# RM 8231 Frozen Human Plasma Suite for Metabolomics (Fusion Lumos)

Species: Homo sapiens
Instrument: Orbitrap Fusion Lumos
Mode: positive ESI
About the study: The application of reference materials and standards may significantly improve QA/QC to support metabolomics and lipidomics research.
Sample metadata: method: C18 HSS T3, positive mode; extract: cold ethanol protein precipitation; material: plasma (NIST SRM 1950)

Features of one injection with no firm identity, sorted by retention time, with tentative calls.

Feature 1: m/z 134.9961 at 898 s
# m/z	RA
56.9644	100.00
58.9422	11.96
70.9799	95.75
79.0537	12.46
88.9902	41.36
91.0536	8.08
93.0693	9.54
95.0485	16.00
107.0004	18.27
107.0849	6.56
Probably not a sample metabolite as such: calcium adduct ion, CaC2H7O4+. (p = 0.93)

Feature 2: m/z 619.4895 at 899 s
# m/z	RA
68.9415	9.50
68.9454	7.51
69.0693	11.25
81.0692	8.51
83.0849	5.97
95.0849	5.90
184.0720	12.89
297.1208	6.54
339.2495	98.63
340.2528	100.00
Tentative composition C36H68NaO6+. A better scan would help confirm this. (p = 0.72).
Assigned peaks: 69.0693: C5H9+ | 81.0692: C6H9+ | 83.0849: C6H11+ | 95.0849: C7H11+ | 184.0720: C9H12O4+• | 339.2495: C18H36NaO4+

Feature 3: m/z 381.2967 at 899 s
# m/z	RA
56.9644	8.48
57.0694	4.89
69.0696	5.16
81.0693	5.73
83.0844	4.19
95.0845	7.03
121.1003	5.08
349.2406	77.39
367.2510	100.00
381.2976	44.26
Ion formula C21H42NaO4+; adduct and structure open. This ion alone may not settle the call. Some main peaks are unassigned, so the spectrum may be mixed.

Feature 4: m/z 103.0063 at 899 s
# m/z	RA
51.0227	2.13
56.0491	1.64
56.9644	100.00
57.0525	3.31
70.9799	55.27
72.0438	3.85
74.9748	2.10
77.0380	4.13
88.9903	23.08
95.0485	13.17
Probably not a sample metabolite as such: calcium adduct ion, CaC2H7O2+. (p = 0.65)

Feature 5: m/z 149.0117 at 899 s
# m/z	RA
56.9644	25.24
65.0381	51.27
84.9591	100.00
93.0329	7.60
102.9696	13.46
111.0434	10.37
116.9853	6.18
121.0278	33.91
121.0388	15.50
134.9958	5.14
Probably not a sample metabolite as such: calcium adduct ion, CaC3H9O4+. A better scan would help confirm this. (p = 0.94)

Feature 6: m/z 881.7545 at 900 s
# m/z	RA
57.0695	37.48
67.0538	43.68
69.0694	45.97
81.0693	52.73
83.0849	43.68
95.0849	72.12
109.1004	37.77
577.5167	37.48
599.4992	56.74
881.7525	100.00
Ion C55H102NaO6+, likely [M+Na]+ of C55H102O6; structure open. Class: Glycerolipids. A better scan would help confirm this. (p = 0.88).
Assigned peaks: 57.0695: C4H9+ | 67.0538: C5H7+ | 69.0694: C5H9+ | 81.0693: C6H9+ | 83.0849: C6H11+ | 95.0849: C7H11+ | 109.1004: C8H13+ | 577.5167: C37H69O4+ | 881.7525: C55H102NaO6+ precursor

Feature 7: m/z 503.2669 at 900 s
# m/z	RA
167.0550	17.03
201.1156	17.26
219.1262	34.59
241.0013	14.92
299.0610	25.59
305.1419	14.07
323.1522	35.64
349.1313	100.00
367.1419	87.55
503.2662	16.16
By mass alone: 167.0550 C6H7N4O2+.

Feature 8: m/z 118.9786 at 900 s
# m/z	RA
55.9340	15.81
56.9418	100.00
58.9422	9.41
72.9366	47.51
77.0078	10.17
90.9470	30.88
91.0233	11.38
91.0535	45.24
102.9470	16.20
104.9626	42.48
Probably not a sample metabolite as such: iron adduct ion, FeC2H7O2+. (p = 0.97)

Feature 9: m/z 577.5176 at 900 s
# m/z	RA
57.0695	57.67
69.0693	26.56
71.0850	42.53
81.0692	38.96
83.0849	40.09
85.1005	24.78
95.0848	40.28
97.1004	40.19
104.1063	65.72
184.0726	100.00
By mass alone: 104.1063 C5H14NO+, 97.1004 C7H13+, 95.0848 C7H11+, 85.1005 C6H13+, 83.0849 C6H11+, 81.0692 C6H9+, 71.0850 C5H11+, 69.0693 C5H9+, 57.0695 C4H9+. Commonly read as 104.1063 (choline), though other structures fit.

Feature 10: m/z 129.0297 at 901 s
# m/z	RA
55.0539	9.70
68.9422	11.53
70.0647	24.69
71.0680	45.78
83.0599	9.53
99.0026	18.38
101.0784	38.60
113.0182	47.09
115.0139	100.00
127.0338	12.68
Probably not a sample metabolite as such: magnesium adduct ion, MgC6H5N2+. (p = 0.91)

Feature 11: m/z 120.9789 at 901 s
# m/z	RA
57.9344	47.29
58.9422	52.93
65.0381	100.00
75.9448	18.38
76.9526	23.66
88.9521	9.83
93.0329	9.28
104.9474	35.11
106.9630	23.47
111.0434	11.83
Likely inorganic or metal-containing ion. A better scan would help confirm this. (p = 0.78)

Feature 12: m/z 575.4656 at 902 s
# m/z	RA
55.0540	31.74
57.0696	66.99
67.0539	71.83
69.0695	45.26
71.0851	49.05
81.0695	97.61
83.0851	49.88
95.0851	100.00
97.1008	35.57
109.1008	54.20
Tentative composition C36H63O5+. Class: Glycerolipids. (p = 0.86).
Assigned peaks: 55.0540: C4H7+ | 57.0696: C4H9+ | 67.0539: C5H7+ | 69.0695: C5H9+ | 71.0851: C5H11+ | 81.0695: C6H9+ | 83.0851: C6H11+ | 95.0851: C7H11+ | 97.1008: C7H13+ | 109.1008: C8H13+

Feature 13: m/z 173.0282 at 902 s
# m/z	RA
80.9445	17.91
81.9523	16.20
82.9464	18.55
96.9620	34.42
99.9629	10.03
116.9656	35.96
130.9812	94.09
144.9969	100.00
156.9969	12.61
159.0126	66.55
Likely inorganic or metal-containing ion. A better scan would help confirm this. (p = 0.78)

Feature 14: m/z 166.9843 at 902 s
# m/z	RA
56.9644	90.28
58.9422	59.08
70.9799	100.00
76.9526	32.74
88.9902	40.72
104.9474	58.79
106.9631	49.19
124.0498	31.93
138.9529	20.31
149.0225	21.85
Likely inorganic or metal-containing ion. (p = 0.80)

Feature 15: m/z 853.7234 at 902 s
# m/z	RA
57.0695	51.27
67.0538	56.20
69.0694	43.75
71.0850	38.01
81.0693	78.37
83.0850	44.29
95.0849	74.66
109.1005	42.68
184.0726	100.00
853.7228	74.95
By mass alone: 109.1005 C8H13+, 95.0849 C7H11+, 83.0850 C6H11+, 81.0693 C6H9+, 71.0850 C5H11+, 69.0694 C5H9+, 67.0538 C5H7+, 57.0695 C4H9+.

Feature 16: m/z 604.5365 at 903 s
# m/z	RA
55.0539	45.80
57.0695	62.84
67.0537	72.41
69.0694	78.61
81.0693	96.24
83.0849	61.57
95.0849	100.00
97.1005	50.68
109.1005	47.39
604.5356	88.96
By mass alone: 109.1005 C8H13+, 97.1005 C7H13+, 95.0849 C7H11+, 83.0849 C6H11+, 81.0693 C6H9+, 69.0694 C5H9+, 67.0537 C5H7+, 57.0695 C4H9+, 55.0539 C4H7+.

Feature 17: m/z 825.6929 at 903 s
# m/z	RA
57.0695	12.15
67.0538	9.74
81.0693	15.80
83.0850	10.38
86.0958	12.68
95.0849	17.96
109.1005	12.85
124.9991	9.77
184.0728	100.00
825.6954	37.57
By mass alone: 109.1005 C8H13+, 95.0849 C7H11+, 86.0958 C5H12N+, 83.0850 C6H11+, 81.0693 C6H9+, 67.0538 C5H7+, 57.0695 C4H9+.

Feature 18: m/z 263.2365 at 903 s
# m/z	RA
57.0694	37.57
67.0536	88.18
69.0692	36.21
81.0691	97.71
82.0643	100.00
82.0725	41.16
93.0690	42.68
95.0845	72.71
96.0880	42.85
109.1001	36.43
Ion formula C18H31O+; adduct and structure open. (p = 0.99).
Assigned peaks: 57.0694: C4H9+ | 67.0536: C5H7+ | 69.0692: C5H9+ | 81.0691: C6H9+ | 93.0690: C7H9+ | 95.0845: C7H11+ | 109.1001: C8H13+

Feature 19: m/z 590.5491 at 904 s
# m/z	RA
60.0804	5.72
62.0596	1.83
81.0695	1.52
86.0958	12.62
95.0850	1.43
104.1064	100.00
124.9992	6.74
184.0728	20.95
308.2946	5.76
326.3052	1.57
Candidate ion formulas, none certain: C38H72NO3+ (score 0.50, explains 67%). Top candidate: [M+H]+ of C38H71NO3. Assuming C38H72NO3+: peaks explained: 104.1064 C5H14NO+, 86.0958 C5H12N+, 60.0804 C3H10N+.

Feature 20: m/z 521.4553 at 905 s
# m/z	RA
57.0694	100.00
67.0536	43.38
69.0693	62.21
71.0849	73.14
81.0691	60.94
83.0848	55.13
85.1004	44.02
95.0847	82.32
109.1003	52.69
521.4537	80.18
By mass alone: 109.1003 C8H13+, 95.0847 C7H11+, 85.1004 C6H13+, 83.0848 C6H11+, 81.0691 C6H9+, 71.0849 C5H11+, 69.0693 C5H9+, 67.0536 C5H7+, 57.0694 C4H9+.

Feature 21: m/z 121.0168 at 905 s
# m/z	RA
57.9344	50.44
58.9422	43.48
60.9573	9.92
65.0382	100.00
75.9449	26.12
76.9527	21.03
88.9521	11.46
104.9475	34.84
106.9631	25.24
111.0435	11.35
Likely inorganic or metal-containing ion. (p = 0.80)

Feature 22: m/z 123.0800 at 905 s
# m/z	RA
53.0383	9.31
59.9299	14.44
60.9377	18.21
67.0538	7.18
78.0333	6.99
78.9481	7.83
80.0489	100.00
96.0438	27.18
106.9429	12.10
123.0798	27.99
Tentative composition C8H11O+. A better scan would help confirm this. Some main peaks are unassigned, so the spectrum may be mixed.

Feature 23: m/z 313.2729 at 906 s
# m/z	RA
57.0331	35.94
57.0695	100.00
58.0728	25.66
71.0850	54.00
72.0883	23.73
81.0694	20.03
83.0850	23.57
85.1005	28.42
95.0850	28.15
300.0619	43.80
Probably MG 16:0, C19H38O4, as [M+H-H2O]+. (p = 0.89).
Assigned peaks: 57.0331: C3H5O+ | 57.0695: C4H9+ | 71.0850: C5H11+ | 81.0694: C6H9+ | 83.0850: C6H11+ | 85.1005: C6H13+ | 95.0850: C7H11+

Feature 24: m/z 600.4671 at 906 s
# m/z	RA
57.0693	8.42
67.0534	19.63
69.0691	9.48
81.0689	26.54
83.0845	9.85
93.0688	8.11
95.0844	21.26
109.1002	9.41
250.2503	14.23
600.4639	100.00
Tentative composition C36H64NaO5+. The selected precursor is its M+1 isotope peak. (p = 0.50)

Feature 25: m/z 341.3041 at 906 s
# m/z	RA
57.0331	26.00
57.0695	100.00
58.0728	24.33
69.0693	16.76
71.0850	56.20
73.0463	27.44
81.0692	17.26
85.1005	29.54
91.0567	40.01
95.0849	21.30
Probably MG 18:0, C21H42O4, as [M+H-H2O]+. (p = 0.81).
Assigned peaks: 57.0331: C3H5O+ | 57.0695: C4H9+ | 69.0693: C5H9+ | 71.0850: C5H11+ | 81.0692: C6H9+ | 85.1005: C6H13+ | 95.0849: C7H11+

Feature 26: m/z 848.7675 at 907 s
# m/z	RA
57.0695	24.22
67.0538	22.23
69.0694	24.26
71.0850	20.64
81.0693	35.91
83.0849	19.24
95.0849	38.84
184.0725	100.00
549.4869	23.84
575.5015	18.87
By mass alone: 95.0849 C7H11+, 83.0849 C6H11+, 81.0693 C6H9+, 71.0850 C5H11+, 69.0694 C5H9+, 67.0538 C5H7+, 57.0695 C4H9+.

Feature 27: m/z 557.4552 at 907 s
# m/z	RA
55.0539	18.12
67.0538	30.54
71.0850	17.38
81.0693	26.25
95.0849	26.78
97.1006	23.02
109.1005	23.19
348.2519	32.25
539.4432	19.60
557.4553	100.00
Neutral losses: H2O to 539.4432. By mass alone: 109.1005 C8H13+, 97.1006 C7H13+, 95.0849 C7H11+, 81.0693 C6H9+, 71.0850 C5H11+, 67.0538 C5H7+, 55.0539 C4H7+.

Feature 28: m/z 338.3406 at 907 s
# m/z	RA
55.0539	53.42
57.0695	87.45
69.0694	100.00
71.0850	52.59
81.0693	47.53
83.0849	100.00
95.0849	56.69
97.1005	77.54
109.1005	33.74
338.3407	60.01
Ion C22H44NO+, likely [M+H]+ of C22H43NO; structure open. Class: Fatty Acyls. (p = 0.93).
Assigned peaks: 55.0539: C4H7+ | 57.0695: C4H9+ | 69.0694: C5H9+ | 71.0850: C5H11+ | 81.0693: C6H9+ | 83.0849: C6H11+ | 95.0849: C7H11+ | 97.1005: C7H13+ | 109.1005: C8H13+ | 338.3407: C22H44NO+ precursor

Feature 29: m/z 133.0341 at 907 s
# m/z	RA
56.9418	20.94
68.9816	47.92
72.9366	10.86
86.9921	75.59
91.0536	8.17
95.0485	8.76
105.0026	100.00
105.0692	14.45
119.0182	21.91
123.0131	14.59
Probably not a sample metabolite as such: magnesium adduct ion, MgC3H9O4+. (p = 0.97)

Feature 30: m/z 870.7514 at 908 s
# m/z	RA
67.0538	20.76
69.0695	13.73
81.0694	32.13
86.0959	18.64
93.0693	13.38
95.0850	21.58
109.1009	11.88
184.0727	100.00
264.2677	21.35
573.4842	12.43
By mass alone: 109.1009 C8H13+, 95.0850 C7H11+, 93.0693 C7H9+, 86.0959 C5H12N+, 81.0694 C6H9+, 69.0695 C5H9+, 67.0538 C5H7+.
